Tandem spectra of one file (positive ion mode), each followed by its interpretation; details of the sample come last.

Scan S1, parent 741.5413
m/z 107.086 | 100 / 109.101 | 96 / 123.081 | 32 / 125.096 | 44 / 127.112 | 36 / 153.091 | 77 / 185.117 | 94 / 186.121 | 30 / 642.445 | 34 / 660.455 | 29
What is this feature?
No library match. Formula candidates: C44H73N2O7+ (score 0.31, explains 74%). Low-mass fragments fit 127.112 C8H15O+, 125.096 C8H13O+, 123.081 C8H11O+, 109.101 C8H13+, 107.086 C8H11+. Observed at 14.9 min.

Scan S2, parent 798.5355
m/z 81.070 | 16 <C6H9+> / 107.086 | 71 <C8H11+> / 109.101 | 19 <C8H13+> / 121.101 | 17 <C9H13+> / 123.081 | 34 <C8H11O+> / 125.096 | 100 <C8H13O+> / 135.081 | 17 <C9H11O+> / 149.096 | 68 <C10H13O+> / 153.091 | 35 <C9H13O2+> / 171.101 | 17 <C9H15O3+>
What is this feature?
[M+NH4]+ of C43H72O12; a weak lead is COC(=O)C(C)C1OC(CC2CC(OC)C(C)C3(O2)OC(C)(C2CCC(C)(C4OC(C5OC(O)(COC(C)=O)C(C)CC5C)CC4C)O2)CC3C)CCC1C or something close to it. Estimated probability 0.51. Observed at 14.3 min.
Candidates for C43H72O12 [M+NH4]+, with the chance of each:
0.20 COC(=O)C(C)C1OC(CC2CC(OC)C(C)C3(O2)OC(C)(C2CCC(C)(C4OC(C5OC(O)(COC(C)=O)C(C)CC5C)CC4C)O2)CC3C)CCC1C
0.03 COC1CC(CC2CCC(C)C(C(C)C(=O)O)O2)OC2(OC(C)(C3CCC(C)(C4OC(C5OC(COC(C)=O)(OC)C(C)CC5C)CC4C)O3)CC2C)C1C (in silico)
0.77 none of these

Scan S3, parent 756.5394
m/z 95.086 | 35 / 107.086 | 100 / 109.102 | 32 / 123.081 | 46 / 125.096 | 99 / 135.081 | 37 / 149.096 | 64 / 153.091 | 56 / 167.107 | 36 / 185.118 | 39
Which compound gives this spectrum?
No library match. Formula candidates: C45H74NO8+ (score 0.26, explains 96%). Low-mass fragments fit 153.091 C9H13O2+, 149.096 C10H13O+, 135.081 C9H11O+, 125.096 C8H13O+, 123.081 C8H11O+, 109.102 C8H13+, 107.086 C8H11+, 95.086 C7H11+. Observed at 15.0 min.

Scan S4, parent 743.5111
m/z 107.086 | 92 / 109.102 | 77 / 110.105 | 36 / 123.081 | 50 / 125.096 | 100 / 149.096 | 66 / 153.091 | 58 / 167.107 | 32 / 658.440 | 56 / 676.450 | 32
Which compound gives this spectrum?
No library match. Formula: undetermined. Low-mass fragments fit 149.096 C10H13O+, 125.096 C8H13O+, 123.081 C8H11O+, 109.102 C8H13+, 107.086 C8H11+. Observed at 15.2 min.

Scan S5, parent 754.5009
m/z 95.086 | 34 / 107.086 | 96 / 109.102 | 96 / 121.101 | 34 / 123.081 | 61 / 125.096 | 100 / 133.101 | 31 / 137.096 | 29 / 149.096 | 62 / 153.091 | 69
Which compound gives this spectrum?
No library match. Formula candidates: C41H73NO9P+ (score 0.81, explains 85%). The first would be C41H72NO9P as [M+H]+. If C41H73NO9P+: assigned ions: 153.091 C9H13O2+, 149.096 C10H13O+, 137.096 C9H13O+, 133.101 C10H13+, 125.096 C8H13O+, 123.081 C8H11O+, 121.101 C9H13+, 109.102 C8H13+, 107.086 C8H11+, 95.086 C7H11+. Observed at 14.4 min.

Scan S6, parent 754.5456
m/z 107.086 | 53 <C8H11+> / 109.102 | 100 <C8H13+> / 110.105 | 33 / 123.081 | 28 <C8H11O+> / 125.096 | 46 <C8H13O+> / 127.112 | 30 <C8H15O+> / 133.101 | 23 <C10H13+> / 153.091 | 41 <C9H13O2+> / 643.449 | 33 / 661.457 | 36
What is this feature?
C42H76NO10+; most likely C42H72O10 as [M+NH4]+. No structure assigned. Estimated probability 0.78. Observed at 14.6 min.

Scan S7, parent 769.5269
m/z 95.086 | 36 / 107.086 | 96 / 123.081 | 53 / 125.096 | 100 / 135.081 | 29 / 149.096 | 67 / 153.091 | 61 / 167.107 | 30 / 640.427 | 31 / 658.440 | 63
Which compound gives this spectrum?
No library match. Formula: undetermined. Low-mass fragments fit 167.107 C10H15O2+, 149.096 C10H13O+, 135.081 C9H11O+, 125.096 C8H13O+, 123.081 C8H11O+, 107.086 C8H11+, 95.086 C7H11+. Observed at 15.4 min.

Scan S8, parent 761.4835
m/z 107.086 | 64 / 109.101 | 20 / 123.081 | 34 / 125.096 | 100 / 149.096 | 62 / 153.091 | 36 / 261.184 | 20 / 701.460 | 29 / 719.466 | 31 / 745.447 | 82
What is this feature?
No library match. Formula: undetermined. Low-mass fragments fit 149.096 C10H13O+, 125.096 C8H13O+, 123.081 C8H11O+, 109.101 C8H13+, 107.086 C8H11+. Observed at 14.4 min.

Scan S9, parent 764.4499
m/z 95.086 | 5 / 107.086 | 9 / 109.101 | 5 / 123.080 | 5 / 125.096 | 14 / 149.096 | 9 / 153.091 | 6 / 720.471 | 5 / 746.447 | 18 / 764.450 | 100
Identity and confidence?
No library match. Formula: undetermined. Low-mass fragments fit 149.096 C10H13O+, 125.096 C8H13O+, 123.080 C8H11O+, 109.101 C8H13+, 107.086 C8H11+, 95.086 C7H11+. Observed at 14.4 min.

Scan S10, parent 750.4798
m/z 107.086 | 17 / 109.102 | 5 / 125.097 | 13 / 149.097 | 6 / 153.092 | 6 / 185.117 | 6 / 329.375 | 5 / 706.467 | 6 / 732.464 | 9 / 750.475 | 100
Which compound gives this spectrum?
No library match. Formula: undetermined. Low-mass fragments fit 125.097 C8H13O+, 109.102 C8H13+, 107.086 C8H11+. Observed at 15.1 min.

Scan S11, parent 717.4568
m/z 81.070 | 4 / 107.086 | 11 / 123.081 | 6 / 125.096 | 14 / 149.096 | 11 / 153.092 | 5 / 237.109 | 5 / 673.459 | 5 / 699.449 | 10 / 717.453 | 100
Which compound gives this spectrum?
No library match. Formula candidates: C33H71N2O10P2+ (score 0.68, explains 96%). The first would be C33H70N2O10P2 as [M+H]+. If C33H71N2O10P2+: fragment formulas: 699.449 C33H69N2O9P2+, 237.109 C8H17N2O6+, 153.092 C9H13O2+, 149.096 C10H13O+, 125.096 C8H13O+, 123.081 C8H11O+, 107.086 C8H11+, 81.070 C6H9+. Observed at 15.5 min.

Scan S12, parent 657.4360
m/z 95.086 | 21 <C7H11+> / 107.086 | 83 <C8H11+> / 109.102 | 29 <C8H13+> / 123.081 | 51 <C8H11O+> / 125.096 | 77 <C8H13O+> / 135.080 | 25 <C9H11O+> / 149.096 | 100 <C10H13O+> / 153.091 | 47 <C9H13O2+> / 167.107 | 32 <C10H15O2+> / 657.436 | 21 <C39H61O8+ (precursor)>
Best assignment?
Ion formula probably C39H61O8+. Estimated probability 0.79. Observed at 15.5 min.

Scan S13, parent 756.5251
m/z 107.086 | 100 <C8H11+> / 123.081 | 34 <C8H11O+> / 125.096 | 84 <C8H13O+> / 135.080 | 24 <C9H11O+> / 149.096 | 49 <C10H13O+> / 153.091 | 56 <C9H13O2+> / 167.107 | 42 <C10H15O2+> / 185.117 | 77 <C10H17O3+> / 265.180 | 22 <C16H25O3+> / 671.451 | 41 <C40H63O8+ loss of CH11NO3>
Identity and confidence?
C41H74NO11+; most likely C41H70O11 as [M+NH4]+. No structure assigned. Estimated probability 1.00. Observed at 14.8 min.
Candidates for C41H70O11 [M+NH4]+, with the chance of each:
0.08 COC1CC(CC2CCC(C)C(C(C)C(=O)O)O2)OC2(OC(C)(C3CCC(C)(C4OC(C5OC(CO)(OC)C(C)CC5C)CC4C)O3)CC2C)C1C
0.04 COCC1(O)OC(C2CC(C)C(C3(C)CCC(C4(C)CC(C)C5(OC(CC6CCC(C)C(C(C)C(=O)O)O6)CC(OC)C5C)O4)O3)O2)C(C)CC1C
0.04 COC(=O)C(C)C1OC(CC2CC(OC)C(C)C3(O2)OC(C)(C2CCC(C)(C4OC(C5OC(O)(CO)C(C)CC5C)CC4C)O2)CC3C)CCC1C (in silico)
0.04 COC1CC(CC(O)CCC(C)C=C(C)C(=O)O)OC2(OC(C)(C3CCC(C)(C4OC(C5OC(OC)(OC)C(C)CC5C)CC4C)O3)CC2C)C1C
0.80 none of these

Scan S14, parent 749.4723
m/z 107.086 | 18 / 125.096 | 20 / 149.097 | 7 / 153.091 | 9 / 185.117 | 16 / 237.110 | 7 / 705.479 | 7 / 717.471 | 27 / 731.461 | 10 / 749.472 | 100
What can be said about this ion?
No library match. Formula: undetermined. Low-mass fragments fit 153.091 C9H13O2+, 149.097 C10H13O+, 125.096 C8H13O+, 107.086 C8H11+. Observed at 15.1 min.

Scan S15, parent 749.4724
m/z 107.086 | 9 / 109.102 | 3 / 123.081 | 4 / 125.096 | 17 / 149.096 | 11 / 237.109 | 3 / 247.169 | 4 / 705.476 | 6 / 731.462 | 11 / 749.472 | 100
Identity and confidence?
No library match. Formula candidates: C40H71NaO9P+ (score 0.17, explains 90%). Precursor loses H2O to 731.462. Low-mass fragments fit 149.096 C10H13O+, 125.096 C8H13O+, 123.081 C8H11O+, 109.102 C8H13+, 107.086 C8H11+. Observed at 14.3 min.

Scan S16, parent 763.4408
m/z 93.070 | 24 <C7H9+> / 107.086 | 67 <C8H11+> / 109.102 | 26 <C8H13+> / 123.081 | 43 <C8H11O+> / 125.096 | 90 <C8H13O+> / 149.096 | 62 <C10H13O+> / 153.091 | 31 <C9H13O2+> / 701.456 | 39 / 719.471 | 30 / 745.445 | 100
What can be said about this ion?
Ion formula probably C40H68KO11+. Another ion of the same compound would help confirm this. Estimated probability 0.72. Observed at 14.4 min.

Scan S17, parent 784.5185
m/z 107.086 | 66 <C8H11+> / 109.065 | 18 <C7H9O+> / 123.081 | 35 <C8H11O+> / 125.096 | 100 <C8H13O+> / 135.081 | 20 <C9H11O+> / 149.096 | 68 <C10H13O+> / 153.091 | 39 <C9H13O2+> / 171.102 | 22 <C9H15O3+> / 247.169 | 18 <C16H23O2+> / 657.437 | 23 <C39H61O8+ loss of C3H13NO4>
What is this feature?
[M+NH4]+ of C42H70O12; a weak lead is COC1CC(CC2CCC(C)C(C(C)C(=O)O)O2)OC2(OC(C)(C3CCC(C)(C4OC(C5OC(O)(COC(C)=O)C(C)CC5C)CC4C)O3)CC2C)C1C or something close to it. Estimated probability 0.52. Observed at 15.1 min.
Candidates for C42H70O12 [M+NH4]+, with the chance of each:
0.34 COC1CC(CC2CCC(C)C(C(C)C(=O)O)O2)OC2(OC(C)(C3CCC(C)(C4OC(C5OC(O)(COC(C)=O)C(C)CC5C)CC4C)O3)CC2C)C1C
0.66 none of these

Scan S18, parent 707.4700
m/z 95.086 | 23 <C7H11+> / 107.086 | 100 <C8H11+> / 121.101 | 28 <C9H13+> / 123.081 | 47 <C8H11O+> / 125.096 | 88 <C8H13O+> / 135.080 | 21 <C9H11O+> / 149.096 | 84 <C10H13O+> / 153.091 | 44 <C9H13O2+> / 167.107 | 69 <C10H15O2+> / 265.179 | 46 <C16H25O3+>
What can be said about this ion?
Composition C40H67O10+; not identified further. Estimated probability 0.93. Observed at 15.3 min.
Candidates, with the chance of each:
0.30 Nigericin, COC1CC(CC2CCC(C)C(C(C)C(=O)O)O2)OC2(OC(C)(C3CCC(C)(C4OC(C5OC(O)(CO)C(C)CC5C)CC4C)O3)CC2C)C1C as [M+H-H2O]+
0.14 COC1CC(CC2CCC(C)C(C(C)C(=O)O)O2)OC2(OC(C)(C3CCC(C)(C4OC(C5OC(C=O)C(C)CC5C)CC4C)O3)CC2C)C1C as [M+H]+
0.05 Abierixin, COC1CC(CC(O)CCC(C)C=C(C)C(=O)O)OC2(OC(C)(C3CCC(C)(C4OC(C5OC(O)(CO)C(C)CC5C)CC4C)O3)CC2C)C1C as [M+H-H2O]+
0.51 none of these

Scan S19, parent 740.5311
m/z 107.086 | 75 <C8H11+> / 109.102 | 100 <C8H13+> / 123.081 | 24 <C8H11O+> / 125.096 | 36 <C8H13O+> / 127.112 | 42 <C8H15O+> / 133.101 | 19 <C10H13+> / 135.081 | 20 <C9H11O+> / 153.091 | 53 <C9H13O2+> / 185.117 | 74 <C10H17O3+> / 673.467 | 29 <C40H65O8+ loss of CH9NO2>
Best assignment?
[M+NH4]+ of C41H70O10; a weak lead is Nigericin, (28S)-, COC1CC(CC2CCC(C)C(C(C)C(C)=O)O2)OC2(OC(C)(C3CCC(C)(C4OC(C5OC(O)(CO)C(C)CC5C)CC4C)O3)CC2C)C1C or something close to it. Estimated probability 0.52. Observed at 14.3 min.
Candidates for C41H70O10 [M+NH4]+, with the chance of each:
0.07 Nigericin, (28S)-, COC1CC(CC2CCC(C)C(C(C)C(C)=O)O2)OC2(OC(C)(C3CCC(C)(C4OC(C5OC(O)(CO)C(C)CC5C)CC4C)O3)CC2C)C1C
0.05 Grisorixin methyl ester, COC(=O)C(C)C1OC(CC2CC(OC)C(C)C3(O2)OC(C)(C2CCC(C)(C4OC(C5OC(C)(O)C(C)CC5C)CC4C)O2)CC3C)CCC1C
0.88 none of these

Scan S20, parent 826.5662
m/z 107.086 | 100 <C8H11+> / 123.081 | 25 <C8H11O+> / 125.096 | 95 <C8H13O+> / 135.081 | 22 <C9H11O+> / 149.096 | 49 <C10H13O+> / 153.091 | 48 <C9H13O2+> / 167.107 | 21 <C10H15O2+> / 185.117 | 73 <C10H17O3+> / 247.169 | 15 <C16H23O2+> / 671.451 | 14
What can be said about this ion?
[M+NH4]+ of C45H76O12; a weak lead is COC1CC(CC2CCC(C)C(C(C)C(=O)O)O2)OC2(OC(C)(C3CCC(C)(C4OC(C5OC(COC(=O)C(C)C)(OC)C(C)CC5C)CC4C)O3)CC2C)C1C or something close to it. Estimated probability 0.51. Observed at 15.1 min.
Candidates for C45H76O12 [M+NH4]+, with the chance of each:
0.15 COC1CC(CC2CCC(C)C(C(C)C(=O)O)O2)OC2(OC(C)(C3CCC(C)(C4OC(C5OC(COC(=O)C(C)C)(OC)C(C)CC5C)CC4C)O3)CC2C)C1C
0.03 COC(=O)C(C)C1OC(CC2CC(OC)C(C)C3(O2)OC(C)(C2CCC(C)(C4OC(C5OC(O)(COC(=O)C(C)C)C(C)CC5C)CC4C)O2)CC3C)CCC1C (in silico)
0.82 none of these

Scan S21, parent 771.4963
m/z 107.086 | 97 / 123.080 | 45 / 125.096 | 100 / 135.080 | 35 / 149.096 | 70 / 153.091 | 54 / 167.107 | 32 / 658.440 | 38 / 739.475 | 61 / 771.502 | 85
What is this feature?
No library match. Formula: undetermined. Low-mass fragments fit 167.107 C10H15O2+, 149.096 C10H13O+, 135.080 C9H11O+, 125.096 C8H13O+, 123.080 C8H11O+, 107.086 C8H11+. Observed at 14.9 min.

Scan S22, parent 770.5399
m/z 107.086 | 83 <C8H11+> / 123.081 | 46 <C8H11O+> / 125.096 | 100 <C8H13O+> / 135.080 | 25 <C9H11O+> / 149.096 | 81 <C10H13O+> / 153.091 | 48 <C9H13O2+> / 167.107 | 36 <C10H15O2+> / 461.326 | 29 <C28H45O5+> / 657.436 | 67 <C39H61O8+ loss of C3H15NO3> / 675.446 | 27 <C39H63O9+ loss of C3H13NO2>
Which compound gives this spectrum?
C42H76NO11+; most likely C42H72O11 as [M+NH4]+. No structure assigned. Estimated probability 0.81. Observed at 15.4 min.

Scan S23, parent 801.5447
m/z 107.086 | 100 <C8H11+> / 108.089 | 44 / 123.081 | 26 <C8H11O+> / 125.096 | 99 <C8H13O+> / 126.100 | 43 / 149.096 | 45 <C10H13O+> / 150.099 | 28 / 153.091 | 45 <C9H13O2+> / 185.117 | 68 <C10H17O3+> / 186.121 | 43
What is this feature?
Ion formula probably C42H77N2O12+. Another ion of the same compound would help confirm this. Estimated probability 0.61. Observed at 15.1 min.

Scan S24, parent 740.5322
m/z 107.086 | 86 <C8H11+> / 109.102 | 94 <C8H13+> / 110.105 | 32 / 123.081 | 53 <C8H11O+> / 125.096 | 100 <C8H13O+> / 149.096 | 68 <C10H13O+> / 153.091 | 66 <C9H13O2+> / 167.107 | 34 <C10H15O2+> / 657.436 | 43 / 661.458 | 36
What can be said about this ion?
[M+NH4]+ of C41H70O10; a weak lead is Nigericin, (28S)-, COC1CC(CC2CCC(C)C(C(C)C(C)=O)O2)OC2(OC(C)(C3CCC(C)(C4OC(C5OC(O)(CO)C(C)CC5C)CC4C)O3)CC2C)C1C or something close to it. Estimated probability 0.52. Observed at 15.2 min.

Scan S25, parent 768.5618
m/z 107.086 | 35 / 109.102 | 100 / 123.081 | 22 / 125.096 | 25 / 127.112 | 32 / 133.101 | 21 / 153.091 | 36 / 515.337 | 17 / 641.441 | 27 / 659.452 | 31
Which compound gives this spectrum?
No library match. Formula: undetermined. Low-mass fragments fit 133.101 C10H13+, 127.112 C8H15O+, 125.096 C8H13O+, 123.081 C8H11O+, 109.102 C8H13+, 107.086 C8H11+. Observed at 15.2 min.

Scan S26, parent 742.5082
m/z 95.086 | 25 <C7H11+> / 107.086 | 93 <C8H11+> / 109.101 | 28 <C8H13+> / 123.081 | 48 <C8H11O+> / 125.096 | 100 <C8H13O+> / 135.080 | 25 <C9H11O+> / 149.096 | 77 <C10H13O+> / 153.091 | 55 <C9H13O2+> / 167.107 | 37 <C10H15O2+> / 657.436 | 51 <C39H61O8+ loss of CH11NO3>
Annotation?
[M+NH4]+ of C40H68O11; best candidate, uncertain: Nigericin, COC1CC(CC2CCC(C)C(C(C)C(=O)O)O2)OC2(OC(C)(C3CCC(C)(C4OC(C5OC(O)(CO)C(C)CC5C)CC4C)O3)CC2C)C1C. Estimated probability 0.53. Observed at 14.9 min.
Candidates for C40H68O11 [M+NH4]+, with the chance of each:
0.53 Nigericin, COC1CC(CC2CCC(C)C(C(C)C(=O)O)O2)OC2(OC(C)(C3CCC(C)(C4OC(C5OC(O)(CO)C(C)CC5C)CC4C)O3)CC2C)C1C
0.12 Abierixin, COC1CC(CC(O)CCC(C)C=C(C)C(=O)O)OC2(OC(C)(C3CCC(C)(C4OC(C5OC(O)(CO)C(C)CC5C)CC4C)O3)CC2C)C1C
0.04 CC1CC(C)C(O)(CO)OC1C1CC(C)C(C2(C)CCC(C3(C)CC(C)C4(OC(CC5CCC(C)C(C(C)C(=O)O)O5)CC(CO)C4C)O3)O2)O1
0.31 none of these

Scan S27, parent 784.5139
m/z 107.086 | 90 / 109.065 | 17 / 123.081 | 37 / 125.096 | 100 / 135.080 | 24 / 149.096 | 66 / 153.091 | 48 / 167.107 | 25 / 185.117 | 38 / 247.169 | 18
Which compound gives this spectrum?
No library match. Formula: undetermined. Low-mass fragments fit 149.096 C10H13O+, 135.080 C9H11O+, 125.096 C8H13O+, 123.081 C8H11O+, 109.065 C7H9O+, 107.086 C8H11+. Observed at 14.7 min.

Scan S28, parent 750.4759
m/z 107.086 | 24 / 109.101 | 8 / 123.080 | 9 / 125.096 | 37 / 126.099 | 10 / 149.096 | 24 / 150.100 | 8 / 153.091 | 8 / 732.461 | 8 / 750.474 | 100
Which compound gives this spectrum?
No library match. Formula candidates: C34H73NO14P+ (score 0.70, explains 81%); C41H68NO11+ (score 0.29, explains 77%). The first would be C34H72NO14P as [M+H]+. If C34H73NO14P+: main product ions: 153.091 C9H13O2+, 149.096 C10H13O+, 125.096 C8H13O+, 123.080 C8H11O+, 109.101 C8H13+, 107.086 C8H11+. Observed at 14.3 min.

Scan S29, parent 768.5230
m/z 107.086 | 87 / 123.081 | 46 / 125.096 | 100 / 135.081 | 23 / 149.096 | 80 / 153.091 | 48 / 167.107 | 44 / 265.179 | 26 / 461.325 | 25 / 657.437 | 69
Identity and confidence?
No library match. Formula: undetermined. Low-mass fragments fit 167.107 C10H15O2+, 149.096 C10H13O+, 135.081 C9H11O+, 125.096 C8H13O+, 123.081 C8H11O+, 107.086 C8H11+. Observed at 15.4 min.

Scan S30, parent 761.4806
m/z 237.110 | 10 <C11H18NaO4+> / 373.235 | 1 / 483.308 | 3 / 585.413 | 1 / 653.434 | 1 / 685.466 | 10 <C39H66NaO8+ loss of C2H4O3> / 697.428 | 2 / 729.454 | 100 <C40H66NaO10+ loss of CH4O> / 761.479 | 42 <C41H70NaO11+ (precursor)>
Identity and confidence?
[M+Na]+ of C41H70O11; a weak lead is COC1CC(CC2CCC(C)C(C(C)C(=O)O)O2)OC2(OC(C)(C3CCC(C)(C4OC(C5OC(CO)(OC)C(C)CC5C)CC4C)O3)CC2C)C1C or something close to it. Estimated probability 0.51. Observed at 15.1 min.
Candidates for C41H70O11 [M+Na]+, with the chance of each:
0.09 COC1CC(CC2CCC(C)C(C(C)C(=O)O)O2)OC2(OC(C)(C3CCC(C)(C4OC(C5OC(CO)(OC)C(C)CC5C)CC4C)O3)CC2C)C1C
0.04 COC1CC(CC2CCC(C)C(C(C)C(=O)O)O2)OC2(OC(C)(C3CCC(C)(C4OC(C5OC(OC)(OC)C(C)CC5C)CC4C)O3)CC2C)C1C (in silico)
0.87 none of these

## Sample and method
MS platform: Q Exactive
Sample: run type: medium control; medium: modified maltose-yeast extract-malt extract agar
Study: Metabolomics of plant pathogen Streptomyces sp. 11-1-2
